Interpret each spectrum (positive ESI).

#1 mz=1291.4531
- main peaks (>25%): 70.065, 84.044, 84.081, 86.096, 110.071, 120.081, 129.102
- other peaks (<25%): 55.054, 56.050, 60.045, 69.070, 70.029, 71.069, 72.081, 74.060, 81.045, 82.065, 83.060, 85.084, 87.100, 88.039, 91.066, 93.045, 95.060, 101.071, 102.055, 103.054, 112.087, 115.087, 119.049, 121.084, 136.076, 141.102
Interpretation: By mass alone: 136.076 C8H10NO+, 129.102 C6H13N2O+, 110.071 C5H8N3+, 103.054 C8H7+, 102.055 C4H8NO2+, 101.071 C4H9N2O+, 93.045 C5H5N2+, 86.096 C5H12N+, 84.081 C5H10N+, 84.044 C4H6NO+, 83.060 C4H7N2+, 72.081 C4H10N+, 70.065 C4H8N+, 56.050 C3H6N+, 55.054 C4H7+. Commonly read as 136.076 (tyrosine immonium), 110.071 (histidine immonium), 86.096 (leucine or isoleucine immonium), though other structures fit. Observed at 4.8 min.

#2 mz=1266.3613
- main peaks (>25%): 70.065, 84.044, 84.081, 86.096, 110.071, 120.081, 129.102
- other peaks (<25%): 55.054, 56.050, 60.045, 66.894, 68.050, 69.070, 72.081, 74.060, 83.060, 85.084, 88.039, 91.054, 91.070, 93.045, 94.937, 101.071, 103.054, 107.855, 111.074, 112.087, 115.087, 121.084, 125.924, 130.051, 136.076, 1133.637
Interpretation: By mass alone: 136.076 C8H10NO+, 129.102 C6H13N2O+, 115.087 C5H11N2O+, 112.087 C5H10N3+, 110.071 C5H8N3+, 103.054 C8H7+, 101.071 C4H9N2O+, 91.054 C7H7+, 86.096 C5H12N+, 84.081 C5H10N+, 84.044 C4H6NO+, 83.060 C4H7N2+, 72.081 C4H10N+, 70.065 C4H8N+, 69.070 C5H9+, 56.050 C3H6N+, 55.054 C4H7+. Commonly read as 136.076 (tyrosine immonium), 110.071 (histidine immonium), 86.096 (leucine or isoleucine immonium), though other structures fit. Observed at 4.8 min.

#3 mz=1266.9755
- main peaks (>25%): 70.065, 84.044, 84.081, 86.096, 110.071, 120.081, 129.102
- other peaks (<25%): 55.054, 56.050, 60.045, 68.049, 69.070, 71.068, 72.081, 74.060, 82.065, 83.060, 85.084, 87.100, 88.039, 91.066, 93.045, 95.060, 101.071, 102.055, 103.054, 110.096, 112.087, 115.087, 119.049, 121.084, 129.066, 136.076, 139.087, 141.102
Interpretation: By mass alone: 136.076 C8H10NO+, 129.102 C6H13N2O+, 110.071 C5H8N3+, 103.054 C8H7+, 102.055 C4H8NO2+, 101.071 C4H9N2O+, 93.045 C5H5N2+, 86.096 C5H12N+, 84.081 C5H10N+, 84.044 C4H6NO+, 83.060 C4H7N2+, 74.060 C3H8NO+, 72.081 C4H10N+, 70.065 C4H8N+, 56.050 C3H6N+, 55.054 C4H7+. Commonly read as 136.076 (tyrosine immonium), 110.071 (histidine immonium), 86.096 (leucine or isoleucine immonium), though other structures fit. Observed at 4.8 min.

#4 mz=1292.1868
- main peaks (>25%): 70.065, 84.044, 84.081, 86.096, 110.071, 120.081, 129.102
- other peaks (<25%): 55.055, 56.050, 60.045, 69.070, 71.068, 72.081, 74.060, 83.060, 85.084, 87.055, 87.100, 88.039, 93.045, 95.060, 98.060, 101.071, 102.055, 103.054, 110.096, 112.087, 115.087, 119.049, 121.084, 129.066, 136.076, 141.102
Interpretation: By mass alone: 136.076 C8H10NO+, 129.102 C6H13N2O+, 110.071 C5H8N3+, 103.054 C8H7+, 102.055 C4H8NO2+, 101.071 C4H9N2O+, 93.045 C5H5N2+, 86.096 C5H12N+, 84.081 C5H10N+, 84.044 C4H6NO+, 83.060 C4H7N2+, 74.060 C3H8NO+, 72.081 C4H10N+, 70.065 C4H8N+, 56.050 C3H6N+, 55.055 C4H7+. Commonly read as 136.076 (tyrosine immonium), 110.071 (histidine immonium), 86.096 (leucine or isoleucine immonium), though other structures fit. Observed at 4.8 min.

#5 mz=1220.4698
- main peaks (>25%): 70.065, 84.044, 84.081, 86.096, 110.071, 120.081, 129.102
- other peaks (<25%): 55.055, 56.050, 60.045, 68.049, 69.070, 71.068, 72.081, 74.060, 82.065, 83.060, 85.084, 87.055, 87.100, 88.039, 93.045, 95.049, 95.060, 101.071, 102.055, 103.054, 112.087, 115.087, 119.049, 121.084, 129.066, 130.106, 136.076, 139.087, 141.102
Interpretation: By mass alone: 136.076 C8H10NO+, 129.102 C6H13N2O+, 110.071 C5H8N3+, 103.054 C8H7+, 102.055 C4H8NO2+, 101.071 C4H9N2O+, 93.045 C5H5N2+, 86.096 C5H12N+, 84.081 C5H10N+, 84.044 C4H6NO+, 83.060 C4H7N2+, 74.060 C3H8NO+, 72.081 C4H10N+, 70.065 C4H8N+, 69.070 C5H9+, 56.050 C3H6N+, 55.055 C4H7+. Commonly read as 136.076 (tyrosine immonium), 110.071 (histidine immonium), 86.096 (leucine or isoleucine immonium), though other structures fit. Observed at 4.8 min.

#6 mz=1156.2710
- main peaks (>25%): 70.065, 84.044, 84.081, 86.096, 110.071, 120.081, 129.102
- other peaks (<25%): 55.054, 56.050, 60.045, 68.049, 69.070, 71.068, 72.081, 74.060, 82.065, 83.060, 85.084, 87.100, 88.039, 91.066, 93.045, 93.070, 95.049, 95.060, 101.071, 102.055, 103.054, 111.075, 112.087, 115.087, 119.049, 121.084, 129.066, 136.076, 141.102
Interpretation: By mass alone: 136.076 C8H10NO+, 129.102 C6H13N2O+, 110.071 C5H8N3+, 103.054 C8H7+, 102.055 C4H8NO2+, 101.071 C4H9N2O+, 93.045 C5H5N2+, 86.096 C5H12N+, 84.081 C5H10N+, 84.044 C4H6NO+, 83.060 C4H7N2+, 74.060 C3H8NO+, 72.081 C4H10N+, 70.065 C4H8N+, 69.070 C5H9+, 56.050 C3H6N+, 55.054 C4H7+. Commonly read as 136.076 (tyrosine immonium), 110.071 (histidine immonium), 86.096 (leucine or isoleucine immonium), though other structures fit. Observed at 4.8 min.

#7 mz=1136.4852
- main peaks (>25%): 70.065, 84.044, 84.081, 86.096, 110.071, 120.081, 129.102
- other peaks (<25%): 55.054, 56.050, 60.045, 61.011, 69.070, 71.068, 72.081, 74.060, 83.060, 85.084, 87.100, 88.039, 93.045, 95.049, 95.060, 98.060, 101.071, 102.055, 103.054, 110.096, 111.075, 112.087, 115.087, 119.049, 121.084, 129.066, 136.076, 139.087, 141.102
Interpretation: By mass alone: 136.076 C8H10NO+, 129.102 C6H13N2O+, 115.087 C5H11N2O+, 110.071 C5H8N3+, 103.054 C8H7+, 102.055 C4H8NO2+, 101.071 C4H9N2O+, 93.045 C5H5N2+, 86.096 C5H12N+, 84.081 C5H10N+, 84.044 C4H6NO+, 83.060 C4H7N2+, 74.060 C3H8NO+, 72.081 C4H10N+, 70.065 C4H8N+, 56.050 C3H6N+, 55.054 C4H7+. Commonly read as 136.076 (tyrosine immonium), 110.071 (histidine immonium), 86.096 (leucine or isoleucine immonium), though other structures fit. Observed at 4.8 min.

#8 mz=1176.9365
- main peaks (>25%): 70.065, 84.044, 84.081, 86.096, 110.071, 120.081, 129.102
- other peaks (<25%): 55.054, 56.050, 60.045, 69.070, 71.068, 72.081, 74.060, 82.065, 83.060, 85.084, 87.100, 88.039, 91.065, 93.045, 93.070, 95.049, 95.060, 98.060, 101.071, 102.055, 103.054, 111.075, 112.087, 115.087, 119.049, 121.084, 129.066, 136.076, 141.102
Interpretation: By mass alone: 136.076 C8H10NO+, 129.102 C6H13N2O+, 110.071 C5H8N3+, 103.054 C8H7+, 102.055 C4H8NO2+, 101.071 C4H9N2O+, 93.045 C5H5N2+, 86.096 C5H12N+, 84.081 C5H10N+, 84.044 C4H6NO+, 83.060 C4H7N2+, 74.060 C3H8NO+, 72.081 C4H10N+, 70.065 C4H8N+, 69.070 C5H9+, 56.050 C3H6N+, 55.054 C4H7+. Commonly read as 136.076 (tyrosine immonium), 110.071 (histidine immonium), 86.096 (leucine or isoleucine immonium), though other structures fit. Observed at 4.8 min.

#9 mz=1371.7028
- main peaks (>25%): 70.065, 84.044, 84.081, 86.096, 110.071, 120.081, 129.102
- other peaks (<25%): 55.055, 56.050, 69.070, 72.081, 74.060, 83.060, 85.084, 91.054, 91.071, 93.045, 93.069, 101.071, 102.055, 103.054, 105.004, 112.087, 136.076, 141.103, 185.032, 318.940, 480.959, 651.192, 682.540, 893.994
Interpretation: By mass alone: 136.076 C8H10NO+, 129.102 C6H13N2O+, 112.087 C5H10N3+, 110.071 C5H8N3+, 103.054 C8H7+, 102.055 C4H8NO2+, 101.071 C4H9N2O+, 93.045 C5H5N2+, 91.054 C7H7+, 86.096 C5H12N+, 84.081 C5H10N+, 84.044 C4H6NO+, 83.060 C4H7N2+, 74.060 C3H8NO+, 72.081 C4H10N+, 70.065 C4H8N+, 56.050 C3H6N+. Commonly read as 110.071 (histidine immonium), 86.096 (leucine or isoleucine immonium), 84.081 (lysine or pipecolate immonium), though other structures fit. Observed at 4.8 min.

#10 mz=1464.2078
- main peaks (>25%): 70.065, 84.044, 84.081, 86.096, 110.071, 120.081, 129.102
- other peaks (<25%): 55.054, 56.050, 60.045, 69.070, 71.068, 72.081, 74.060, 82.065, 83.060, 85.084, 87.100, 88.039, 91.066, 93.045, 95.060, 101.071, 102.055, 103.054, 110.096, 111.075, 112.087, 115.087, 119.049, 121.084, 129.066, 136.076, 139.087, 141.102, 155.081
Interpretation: By mass alone: 141.102 C7H13N2O+, 136.076 C8H10NO+, 129.102 C6H13N2O+, 115.087 C5H11N2O+, 110.071 C5H8N3+, 103.054 C8H7+, 102.055 C4H8NO2+, 101.071 C4H9N2O+, 93.045 C5H5N2+, 86.096 C5H12N+, 84.081 C5H10N+, 84.044 C4H6NO+, 83.060 C4H7N2+, 74.060 C3H8NO+, 72.081 C4H10N+, 70.065 C4H8N+, 56.050 C3H6N+, 55.054 C4H7+. Commonly read as 136.076 (tyrosine immonium), 110.071 (histidine immonium), 86.096 (leucine or isoleucine immonium), though other structures fit. Observed at 4.8 min.

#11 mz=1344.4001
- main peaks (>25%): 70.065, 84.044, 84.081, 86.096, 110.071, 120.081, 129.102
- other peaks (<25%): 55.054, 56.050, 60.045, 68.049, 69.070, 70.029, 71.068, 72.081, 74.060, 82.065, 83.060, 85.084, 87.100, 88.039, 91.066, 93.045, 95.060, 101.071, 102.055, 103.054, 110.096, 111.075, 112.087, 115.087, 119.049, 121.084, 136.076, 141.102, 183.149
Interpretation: By mass alone: 136.076 C8H10NO+, 129.102 C6H13N2O+, 115.087 C5H11N2O+, 110.071 C5H8N3+, 103.054 C8H7+, 102.055 C4H8NO2+, 101.071 C4H9N2O+, 93.045 C5H5N2+, 86.096 C5H12N+, 84.081 C5H10N+, 84.044 C4H6NO+, 83.060 C4H7N2+, 72.081 C4H10N+, 70.065 C4H8N+, 56.050 C3H6N+, 55.054 C4H7+. Commonly read as 136.076 (tyrosine immonium), 110.071 (histidine immonium), 86.096 (leucine or isoleucine immonium), though other structures fit. Observed at 4.8 min.

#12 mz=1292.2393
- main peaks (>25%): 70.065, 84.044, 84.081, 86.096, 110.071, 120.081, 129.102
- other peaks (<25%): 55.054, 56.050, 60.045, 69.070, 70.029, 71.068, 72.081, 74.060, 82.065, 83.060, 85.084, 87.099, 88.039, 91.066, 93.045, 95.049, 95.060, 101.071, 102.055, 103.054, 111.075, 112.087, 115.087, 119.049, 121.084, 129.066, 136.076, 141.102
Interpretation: By mass alone: 136.076 C8H10NO+, 129.102 C6H13N2O+, 110.071 C5H8N3+, 103.054 C8H7+, 102.055 C4H8NO2+, 101.071 C4H9N2O+, 93.045 C5H5N2+, 86.096 C5H12N+, 84.081 C5H10N+, 84.044 C4H6NO+, 83.060 C4H7N2+, 74.060 C3H8NO+, 72.081 C4H10N+, 70.065 C4H8N+, 56.050 C3H6N+, 55.054 C4H7+. Commonly read as 136.076 (tyrosine immonium), 110.071 (histidine immonium), 86.096 (leucine or isoleucine immonium), though other structures fit. Observed at 4.8 min.

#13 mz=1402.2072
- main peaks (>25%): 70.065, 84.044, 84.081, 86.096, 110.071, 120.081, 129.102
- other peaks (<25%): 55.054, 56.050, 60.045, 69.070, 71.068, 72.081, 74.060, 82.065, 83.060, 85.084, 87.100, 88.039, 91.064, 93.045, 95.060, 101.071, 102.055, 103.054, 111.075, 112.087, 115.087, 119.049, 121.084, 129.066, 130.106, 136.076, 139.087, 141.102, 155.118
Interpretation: By mass alone: 136.076 C8H10NO+, 129.102 C6H13N2O+, 110.071 C5H8N3+, 103.054 C8H7+, 102.055 C4H8NO2+, 101.071 C4H9N2O+, 93.045 C5H5N2+, 86.096 C5H12N+, 84.081 C5H10N+, 84.044 C4H6NO+, 83.060 C4H7N2+, 72.081 C4H10N+, 70.065 C4H8N+, 56.050 C3H6N+, 55.054 C4H7+. Commonly read as 136.076 (tyrosine immonium), 110.071 (histidine immonium), 86.096 (leucine or isoleucine immonium), though other structures fit. Observed at 4.8 min.

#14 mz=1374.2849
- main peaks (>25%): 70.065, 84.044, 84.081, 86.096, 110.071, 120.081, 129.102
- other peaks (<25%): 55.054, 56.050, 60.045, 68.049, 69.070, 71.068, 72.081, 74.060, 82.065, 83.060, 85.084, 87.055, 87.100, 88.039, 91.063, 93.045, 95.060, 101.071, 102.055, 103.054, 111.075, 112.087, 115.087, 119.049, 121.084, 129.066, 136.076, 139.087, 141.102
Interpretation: By mass alone: 136.076 C8H10NO+, 129.102 C6H13N2O+, 115.087 C5H11N2O+, 110.071 C5H8N3+, 103.054 C8H7+, 102.055 C4H8NO2+, 101.071 C4H9N2O+, 93.045 C5H5N2+, 86.096 C5H12N+, 84.081 C5H10N+, 84.044 C4H6NO+, 83.060 C4H7N2+, 72.081 C4H10N+, 70.065 C4H8N+, 56.050 C3H6N+, 55.054 C4H7+. Commonly read as 136.076 (tyrosine immonium), 110.071 (histidine immonium), 86.096 (leucine or isoleucine immonium), though other structures fit. Observed at 4.8 min.

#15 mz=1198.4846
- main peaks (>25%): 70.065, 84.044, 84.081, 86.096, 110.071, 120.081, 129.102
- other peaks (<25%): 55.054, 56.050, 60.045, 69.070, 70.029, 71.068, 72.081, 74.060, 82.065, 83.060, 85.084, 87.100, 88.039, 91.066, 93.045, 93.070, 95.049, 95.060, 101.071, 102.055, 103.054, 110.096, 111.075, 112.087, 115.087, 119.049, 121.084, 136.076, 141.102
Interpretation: By mass alone: 136.076 C8H10NO+, 129.102 C6H13N2O+, 115.087 C5H11N2O+, 110.071 C5H8N3+, 103.054 C8H7+, 102.055 C4H8NO2+, 101.071 C4H9N2O+, 93.045 C5H5N2+, 86.096 C5H12N+, 84.081 C5H10N+, 84.044 C4H6NO+, 83.060 C4H7N2+, 74.060 C3H8NO+, 72.081 C4H10N+, 70.065 C4H8N+, 69.070 C5H9+, 56.050 C3H6N+, 55.054 C4H7+. Commonly read as 136.076 (tyrosine immonium), 110.071 (histidine immonium), 86.096 (leucine or isoleucine immonium), though other structures fit. Observed at 4.8 min.

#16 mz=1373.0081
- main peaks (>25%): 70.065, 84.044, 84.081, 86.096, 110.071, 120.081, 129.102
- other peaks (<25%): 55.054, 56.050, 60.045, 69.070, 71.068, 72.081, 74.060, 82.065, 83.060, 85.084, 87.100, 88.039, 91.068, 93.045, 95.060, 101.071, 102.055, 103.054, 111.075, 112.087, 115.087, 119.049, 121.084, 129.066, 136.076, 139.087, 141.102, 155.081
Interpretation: By mass alone: 136.076 C8H10NO+, 129.102 C6H13N2O+, 110.071 C5H8N3+, 103.054 C8H7+, 102.055 C4H8NO2+, 101.071 C4H9N2O+, 93.045 C5H5N2+, 86.096 C5H12N+, 84.081 C5H10N+, 84.044 C4H6NO+, 83.060 C4H7N2+, 74.060 C3H8NO+, 72.081 C4H10N+, 70.065 C4H8N+, 69.070 C5H9+, 56.050 C3H6N+, 55.054 C4H7+. Commonly read as 136.076 (tyrosine immonium), 110.071 (histidine immonium), 86.096 (leucine or isoleucine immonium), though other structures fit. Observed at 4.8 min.

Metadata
Species: Mus musculus
Mass spectrometer: Q Exactive
Preparation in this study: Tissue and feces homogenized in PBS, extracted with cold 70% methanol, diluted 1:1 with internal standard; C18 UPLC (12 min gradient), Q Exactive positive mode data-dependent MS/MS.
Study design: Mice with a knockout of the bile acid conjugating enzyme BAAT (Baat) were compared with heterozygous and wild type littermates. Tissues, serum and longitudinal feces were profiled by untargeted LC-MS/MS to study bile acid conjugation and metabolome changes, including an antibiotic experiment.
Material: blood serum
Extract: 70% methanol
Project: BAAT knockout mouse metabolome
Keywords: Mouse, bile acid, BAAT
Accession: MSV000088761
